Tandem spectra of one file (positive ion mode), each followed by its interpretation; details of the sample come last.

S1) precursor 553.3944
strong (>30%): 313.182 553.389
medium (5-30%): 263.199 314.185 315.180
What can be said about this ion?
Best ion formula, uncertain: C30H58NaO5S+. This scan alone may not settle the call. Retention 6.0 min.
Possible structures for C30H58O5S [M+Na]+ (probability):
Didodecyl 3,3'-sulphinylbispropionate, CCCCCCCCCCCCOC(=O)CC[S+]([O-])CCC(=O)OCCCCCCCCCCCC 24%
something else 76%

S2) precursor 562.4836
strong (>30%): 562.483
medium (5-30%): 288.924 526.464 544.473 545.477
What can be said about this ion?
Ion C35H64NO4+, likely [M+H]+ of C35H63NO4; structure open. Retention 4.6 min.
Possible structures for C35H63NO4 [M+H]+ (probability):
35-aminobacteriohopane-31,32,33,34-tetrol, CC(CC(O)C(O)C(O)C(O)CN)C1CCC2(C)C1CCC1(C)C2CCC2C3(C)CCCC(C)(C)C3CCC21C 9%
CC(CCC(O)C(O)C(O)CN)C1CCC2(C)C1CCC1(C)C2CCC2C3(C)CCCC(C)(C)C3C(O)CC21C (in silico) 8%
something else 83%
Assigned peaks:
526.464 = C35H60NO2+ loss of 2 H2O
544.473 = C35H62NO3+ loss of H2O
562.483 = C35H64NO4+ precursor

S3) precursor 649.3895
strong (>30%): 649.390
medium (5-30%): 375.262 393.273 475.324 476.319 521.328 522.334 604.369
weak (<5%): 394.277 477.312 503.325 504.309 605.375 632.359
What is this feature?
Ion C30H54N6NaO8+, likely [M+Na]+ of C30H54N6O8; structure open. Class: Polypeptides. Another ion of the same compound would help confirm this. Retention 2.9 min.
Assigned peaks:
604.369 = C29H51N5NaO7+ loss of CH3NO
632.359 = C30H51N5NaO8+ loss of NH3
649.390 = C30H54N6NaO8+ precursor

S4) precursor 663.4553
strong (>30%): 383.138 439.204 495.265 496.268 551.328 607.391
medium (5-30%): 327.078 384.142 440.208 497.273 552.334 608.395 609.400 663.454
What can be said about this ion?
[M+H]+ of C42H63O4P, probably Tris(2,4-di-tert-butylphenyl)phosphate, CC(C)(C)c1ccc(OP(=O)(Oc2ccc(C(C)(C)C)cc2C(C)(C)C)Oc2ccc(C(C)(C)C)cc2C(C)(C)C)c(C(C)(C)C)c1. Class: Organic phosphoric acids and derivatives. Retention 7.8 min.
Possible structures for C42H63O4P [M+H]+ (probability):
Tris(2,4-di-tert-butylphenyl)phosphate, CC(C)(C)c1ccc(OP(=O)(Oc2ccc(C(C)(C)C)cc2C(C)(C)C)Oc2ccc(C(C)(C)C)cc2C(C)(C)C)c(C(C)(C)C)c1 84%
something else 16%
Assigned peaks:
383.138 = C22H24O4P+
439.204 = C26H32O4P+
495.265 = C30H40O4P+
551.328 = C34H48O4P+
607.391 = C38H56O4P+ loss of C4H8
663.454 = C42H64O4P+ precursor

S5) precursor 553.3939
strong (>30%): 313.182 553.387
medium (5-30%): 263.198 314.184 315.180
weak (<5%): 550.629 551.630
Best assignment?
Ion C30H58NaO5S+, likely [M+Na]+ of C30H58O5S; structure open. Retention 6.1 min.
Possible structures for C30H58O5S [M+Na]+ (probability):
Didodecyl 3,3'-sulphinylbispropionate, CCCCCCCCCCCCOC(=O)CC[S+]([O-])CCC(=O)OCCCCCCCCCCCC 37%
something else 63%

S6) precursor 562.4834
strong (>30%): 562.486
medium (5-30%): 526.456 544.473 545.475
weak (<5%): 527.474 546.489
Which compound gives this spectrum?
Best ion formula, uncertain: C35H64NO4+. Retention 4.5 min.
Possible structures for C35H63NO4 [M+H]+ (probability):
35-aminobacteriohopane-31,32,33,34-tetrol, CC(CC(O)C(O)C(O)C(O)CN)C1CCC2(C)C1CCC1(C)C2CCC2C3(C)CCCC(C)(C)C3CCC21C 9%
CC(CCC(O)C(O)C(O)CN)C1CCC2(C)C1CCC1(C)C2CCC2C3(C)CCCC(C)(C)C3C(O)CC21C (in silico) 8%
something else 83%
Assigned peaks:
544.473 = C35H62NO3+ loss of H2O
562.486 = C35H64NO4+ precursor

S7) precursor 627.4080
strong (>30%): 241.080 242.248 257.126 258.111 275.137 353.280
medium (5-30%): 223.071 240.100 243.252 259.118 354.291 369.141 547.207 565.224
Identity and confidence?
Ion C30H55N6O8+, likely [M+H]+ of C30H54N6O8; structure open. Class: Polypeptides. Retention 2.9 min.
Assigned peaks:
242.248 = C15H32NO+
258.111 = C15H16NO3+
353.280 = C20H37N2O3+
354.291 = C23H36N3+
369.141 = C15H21N4O7+

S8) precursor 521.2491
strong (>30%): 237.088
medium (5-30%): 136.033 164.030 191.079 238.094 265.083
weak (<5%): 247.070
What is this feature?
Tentatively Antimycin A3, CCCCC1C(=O)OC(C)C(NC(=O)c2cccc(NC=O)c2O)C(=O)OC(C)C1OC(=O)CC(C)C (C26H36N2O9, [M+H]+). Class: Benzene and substituted derivatives. Retention 3.6 min.
Possible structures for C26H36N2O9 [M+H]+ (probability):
Antimycin A3, CCCCC1C(=O)OC(C)C(NC(=O)c2cccc(NC=O)c2O)C(=O)OC(C)C1OC(=O)CC(C)C 67%
Antimycin A3a 2'R-epimer, CCCCC1C(=O)OC(C)C(NC(=O)c2cccc(NC=O)c2O)C(=O)OC(C)C1OC(=O)C(C)CC 7%
something else 26%
Assigned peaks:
237.088 = C11H13N2O4+
265.083 = C12H13N2O5+

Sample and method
Species named by the depositors: Actnobacteria
Mass spectrometer: Bruker micrOTOF-QII
Preparation in this study: Marine actinobacterial strains cultured and extracted; analysed by LC-MS on a Bruker micrOTOF-QII.
Strain: CNX895
Method: Bruker micrOTOF-QII LC-MS
Study: Actinobacteria - 1000Strains
